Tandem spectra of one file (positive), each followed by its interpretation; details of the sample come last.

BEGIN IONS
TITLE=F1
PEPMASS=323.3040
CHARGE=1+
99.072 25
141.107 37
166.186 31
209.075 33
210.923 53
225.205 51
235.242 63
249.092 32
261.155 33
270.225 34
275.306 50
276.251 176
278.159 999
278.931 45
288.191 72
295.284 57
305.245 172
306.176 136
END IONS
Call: Ion formula probably C20H39N2O+. A better scan would help confirm this. Some main peaks are unassigned, so the spectrum may be mixed. Elutes at 700 s.

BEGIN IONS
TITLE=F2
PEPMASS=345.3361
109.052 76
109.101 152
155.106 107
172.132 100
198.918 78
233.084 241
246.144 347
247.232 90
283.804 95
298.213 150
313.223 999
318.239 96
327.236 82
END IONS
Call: Small ions: 109.101 C8H13+. Formula: undetermined. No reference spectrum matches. Elutes at 758 s.

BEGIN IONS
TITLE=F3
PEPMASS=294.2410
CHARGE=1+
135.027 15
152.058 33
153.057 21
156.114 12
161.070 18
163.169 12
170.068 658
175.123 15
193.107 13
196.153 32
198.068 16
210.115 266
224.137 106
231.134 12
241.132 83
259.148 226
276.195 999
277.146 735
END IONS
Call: Ion formula probably C18H32NO2+. A better scan would help confirm this. Some main peaks are unassigned, so the spectrum may be mixed. Elutes at 714 s.

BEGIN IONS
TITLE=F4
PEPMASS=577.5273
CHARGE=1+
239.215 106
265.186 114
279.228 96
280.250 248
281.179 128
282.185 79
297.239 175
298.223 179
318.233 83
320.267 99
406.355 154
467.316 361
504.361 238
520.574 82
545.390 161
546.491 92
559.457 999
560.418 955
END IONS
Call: Ion formula probably C36H69N2O3+. This ion alone may not settle the call. Some main peaks are unassigned, so the spectrum may be mixed. Elutes at 753 s.

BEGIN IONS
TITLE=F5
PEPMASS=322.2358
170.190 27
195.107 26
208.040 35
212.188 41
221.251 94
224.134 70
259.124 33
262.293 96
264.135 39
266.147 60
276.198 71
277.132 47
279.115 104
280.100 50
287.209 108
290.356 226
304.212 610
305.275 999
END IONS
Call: Ion formula probably C19H32NO3+. Elutes at 704 s.

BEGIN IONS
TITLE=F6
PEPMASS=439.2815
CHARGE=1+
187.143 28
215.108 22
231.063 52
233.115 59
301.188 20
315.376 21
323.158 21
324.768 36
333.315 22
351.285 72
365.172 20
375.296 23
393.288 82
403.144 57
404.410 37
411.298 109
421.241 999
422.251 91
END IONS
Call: Ion formula probably C28H39O4+. A better scan would help confirm this. Some main peaks are unassigned, so the spectrum may be mixed. Elutes at 734 s.

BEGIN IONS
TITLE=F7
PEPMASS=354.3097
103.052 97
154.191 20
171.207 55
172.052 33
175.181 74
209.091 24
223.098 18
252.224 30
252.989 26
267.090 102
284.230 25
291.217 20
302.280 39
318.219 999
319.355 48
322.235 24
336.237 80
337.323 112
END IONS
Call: Reads as siloxane background ion. A better scan would help confirm this. Elutes at 722 s.

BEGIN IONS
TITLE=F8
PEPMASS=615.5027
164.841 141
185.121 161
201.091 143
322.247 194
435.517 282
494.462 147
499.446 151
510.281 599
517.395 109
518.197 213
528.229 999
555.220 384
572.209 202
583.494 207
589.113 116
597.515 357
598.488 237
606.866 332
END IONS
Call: Ion formula probably C36H68N2NaO4+. This ion alone may not settle the call. Some main peaks are unassigned, so the spectrum may be mixed. Elutes at 758 s.

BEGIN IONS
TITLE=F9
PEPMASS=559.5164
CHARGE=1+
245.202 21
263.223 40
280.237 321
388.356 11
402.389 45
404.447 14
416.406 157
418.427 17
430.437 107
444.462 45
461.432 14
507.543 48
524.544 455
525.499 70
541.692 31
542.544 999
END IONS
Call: Ion formula probably C36H67N2O2+. A better scan would help confirm this. Some main peaks are unassigned, so the spectrum may be mixed. Elutes at 750 s.

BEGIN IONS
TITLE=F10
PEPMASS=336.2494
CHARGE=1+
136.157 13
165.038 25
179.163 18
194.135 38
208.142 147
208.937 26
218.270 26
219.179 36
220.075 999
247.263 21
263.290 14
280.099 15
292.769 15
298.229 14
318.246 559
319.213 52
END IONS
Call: Ion formula probably C18H35NNaO3+. This ion alone may not settle the call. Some main peaks are unassigned, so the spectrum may be mixed. Elutes at 741 s.

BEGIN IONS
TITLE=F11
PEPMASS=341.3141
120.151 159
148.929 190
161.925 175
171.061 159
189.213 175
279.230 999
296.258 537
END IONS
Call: Ion formula probably C20H41N2O2+. A better scan would help confirm this. Elutes at 755 s.

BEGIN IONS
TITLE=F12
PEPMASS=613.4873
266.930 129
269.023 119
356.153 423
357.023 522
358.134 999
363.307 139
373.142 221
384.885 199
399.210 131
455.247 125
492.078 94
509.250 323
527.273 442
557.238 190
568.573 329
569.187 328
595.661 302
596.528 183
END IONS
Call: The ion is C36H66N2NaO4+. This ion alone may not settle the call. Some main peaks are unassigned, so the spectrum may be mixed. Elutes at 765 s.

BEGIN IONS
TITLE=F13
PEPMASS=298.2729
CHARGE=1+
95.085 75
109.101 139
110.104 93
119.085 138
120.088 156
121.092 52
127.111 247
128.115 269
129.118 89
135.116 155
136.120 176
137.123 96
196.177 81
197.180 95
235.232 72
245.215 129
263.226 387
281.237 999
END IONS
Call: Small ions: 127.111 C8H15O+, 109.101 C8H13+, 95.085 C7H11+. Formula: undetermined. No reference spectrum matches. Elutes at 726 s.

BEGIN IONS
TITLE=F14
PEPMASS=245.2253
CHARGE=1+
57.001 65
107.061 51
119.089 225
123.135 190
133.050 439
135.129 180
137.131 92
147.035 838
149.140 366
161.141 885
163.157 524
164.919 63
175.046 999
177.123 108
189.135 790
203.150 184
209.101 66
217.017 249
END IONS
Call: The ion is C18H29+. A better scan would help confirm this. Some main peaks are unassigned, so the spectrum may be mixed. Elutes at 737 s.

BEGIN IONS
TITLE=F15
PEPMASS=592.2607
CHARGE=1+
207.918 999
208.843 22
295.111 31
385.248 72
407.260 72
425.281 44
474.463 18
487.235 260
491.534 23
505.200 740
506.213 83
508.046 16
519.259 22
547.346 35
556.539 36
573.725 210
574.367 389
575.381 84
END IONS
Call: The ion is C28H44NNaO9P+. A better scan would help confirm this. Some main peaks are unassigned, so the spectrum may be mixed. Elutes at 712 s.

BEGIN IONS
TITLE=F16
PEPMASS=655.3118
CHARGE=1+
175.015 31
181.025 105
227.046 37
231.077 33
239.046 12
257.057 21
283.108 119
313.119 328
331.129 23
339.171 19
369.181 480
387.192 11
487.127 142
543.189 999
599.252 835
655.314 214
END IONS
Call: Neutral losses: C4H8 to 599.252. Tentative formulas, best first: C40H44N2NaO5+ 0.32. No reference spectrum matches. Elutes at 730 s.

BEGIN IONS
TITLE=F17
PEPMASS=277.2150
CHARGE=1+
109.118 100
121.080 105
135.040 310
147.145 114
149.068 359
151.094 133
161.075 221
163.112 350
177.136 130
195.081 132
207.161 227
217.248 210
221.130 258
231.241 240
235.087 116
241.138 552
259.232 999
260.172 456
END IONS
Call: Ion formula probably C18H29O2+. Some main peaks are unassigned, so the spectrum may be mixed. Elutes at 714 s.

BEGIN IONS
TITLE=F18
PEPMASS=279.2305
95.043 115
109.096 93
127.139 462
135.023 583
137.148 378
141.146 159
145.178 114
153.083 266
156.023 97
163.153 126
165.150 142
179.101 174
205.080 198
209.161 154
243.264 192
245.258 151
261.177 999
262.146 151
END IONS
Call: The ion is C18H31O2+. A better scan would help confirm this. Some main peaks are unassigned, so the spectrum may be mixed. Elutes at 757 s.

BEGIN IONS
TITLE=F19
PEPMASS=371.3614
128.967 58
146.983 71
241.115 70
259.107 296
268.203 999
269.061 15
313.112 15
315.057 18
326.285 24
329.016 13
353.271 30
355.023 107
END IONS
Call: Ion formula probably C22H47N2O2+. A better scan would help confirm this. Some main peaks are unassigned, so the spectrum may be mixed. Elutes at 746 s.

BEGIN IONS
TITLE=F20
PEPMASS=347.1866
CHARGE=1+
100.112 40 C6H14N+
138.994 73 C7H4ClO+
192.174 88 C13H22N+ loss of C7H6ClNO
206.072 164 C12H13ClN+ loss of C8H15NO
208.169 37 C13H22NO+ loss of C7H6ClN
210.185 55 C13H24NO+ loss of C7H4ClN
217.169 53 C14H21N2+ loss of C6H7ClO
218.072 70 C13H13ClN+ loss of C7H15NO
233.083 358 C13H14ClN2+ loss of C7H14O
247.099 237 C14H16ClN2+ loss of C6H12O
248.083 218 C14H15ClNO+ loss of C6H13N
252.114 43 C14H19ClNO+ loss of C6H9N
264.114 200 C15H19ClNO+ loss of C5H9N
318.161 57 C19H25ClNO+ loss of CH3N
320.176 39 C19H27ClNO+ loss of HCN
329.177 207 C20H26ClN2+ loss of H2O
330.161 53 C20H25ClNO+ loss of NH3
347.187 999 C20H28ClN2O+ precursor
END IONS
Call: Ion C20H28ClN2O+, likely [M+H]+ of C20H27ClN2O; structure open. Elutes at 697 s.

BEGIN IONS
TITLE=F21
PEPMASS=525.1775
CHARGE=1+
141.069 19
147.116 78 C11H15+
159.079 16
163.015 13
175.016 10
189.163 12
227.047 22
239.046 68 C11H12O4P+
295.109 12
337.022 619 C11H15O8P2+ loss of C14H20
413.053 374 C17H19O8P2+ loss of C8H16
469.115 999 C21H27O8P2+ loss of C4H8
525.178 430 C25H35O8P2+ precursor
END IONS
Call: Ion formula probably C25H35O8P2+. Elutes at 695 s.
Structure candidates for C25H34O8P2 [M+H]+, most likely first: CC(C)(C)c1ccc(OP2(=O)OCC3(COP(=O)(Oc4ccccc4)OC3)CO2)c(C(C)(C)C)c1 (in silico) (13%) | none of these (87%)

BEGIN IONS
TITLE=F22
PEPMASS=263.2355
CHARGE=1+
95.085 122 C7H11+ loss of C11H20O
107.085 20 C8H11+ loss of C10H20O
109.101 116 C8H13+ loss of C10H18O
119.085 19 C9H11+ loss of C9H20O
121.101 45 C9H13+ loss of C9H18O
123.116 82 C9H15+ loss of C9H16O
133.101 37 C10H13+ loss of C8H18O
135.116 38 C10H15+ loss of C8H16O
137.132 38 C10H17+ loss of C8H14O
147.116 32 C11H15+ loss of C7H16O
149.132 37 C11H17+ loss of C7H14O
151.148 27 C11H19+ loss of C7H12O
161.132 32 C12H17+ loss of C6H14O
163.148 32 C12H19+ loss of C6H12O
165.163 26 C12H21+ loss of C6H10O
175.147 33 C13H19+ loss of C5H12O
245.225 206 C18H29+ loss of H2O
263.236 999 C18H31O+ precursor
END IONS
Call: The ion is C18H31O+. Class: Fatty Acyls. Elutes at 729 s.

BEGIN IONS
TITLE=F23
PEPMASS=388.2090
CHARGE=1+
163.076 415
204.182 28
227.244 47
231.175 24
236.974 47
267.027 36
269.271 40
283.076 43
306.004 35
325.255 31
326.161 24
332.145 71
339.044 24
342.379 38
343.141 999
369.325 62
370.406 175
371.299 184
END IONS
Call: Ion formula probably C22H30NO5+. A better scan would help confirm this. Elutes at 705 s.

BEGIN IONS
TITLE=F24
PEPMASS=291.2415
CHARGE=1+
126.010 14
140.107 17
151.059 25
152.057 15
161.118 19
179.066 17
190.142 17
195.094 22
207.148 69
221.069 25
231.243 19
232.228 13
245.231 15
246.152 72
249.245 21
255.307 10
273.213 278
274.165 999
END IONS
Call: The ion is C18H31N2O+. A better scan would help confirm this. Some main peaks are unassigned, so the spectrum may be mixed. Elutes at 716 s.

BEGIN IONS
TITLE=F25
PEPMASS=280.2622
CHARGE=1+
95.085 226 C7H11+ loss of C11H23NO
97.101 106 C7H13+ loss of C11H21NO
109.101 215 C8H13+ loss of C10H21NO
114.091 105 C6H12NO+ loss of C12H22
121.101 98 C9H13+ loss of C9H21NO
123.116 141 C9H15+ loss of C9H19NO
128.107 91 C7H14NO+ loss of C11H20
133.101 107 C10H13+ loss of C8H21NO
135.116 111 C10H15+ loss of C8H19NO
147.116 113 C11H15+ loss of C7H19NO
149.132 113 C11H17+ loss of C7H17NO
161.132 109
163.148 97 C12H19+ loss of C6H15NO
165.163 100 C12H21+ loss of C6H13NO
179.179 91 C13H23+ loss of C5H11NO
245.226 698 C18H29+ loss of H2O + NH3
263.236 888 C18H31O+ loss of NH3
280.263 999 C18H34NO+ precursor
END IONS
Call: Likely the lipid FA 18:2 amide (C18H33NO, [M+H]+). Elutes at 742 s.

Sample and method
Organism or sample type: Mus musculus
Mass spectrometer: LTQ Orbitrap Velos
Time: 4 days
Treatment: wild-type West Nile virus
Strain: C57BL/6J
Extract: MPLEx chloroform/methanol, lipid phase
Method: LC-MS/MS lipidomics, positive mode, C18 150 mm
Material: brain cortex
Dataset: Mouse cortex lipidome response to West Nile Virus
Tags: omics, lipidomics, WNV
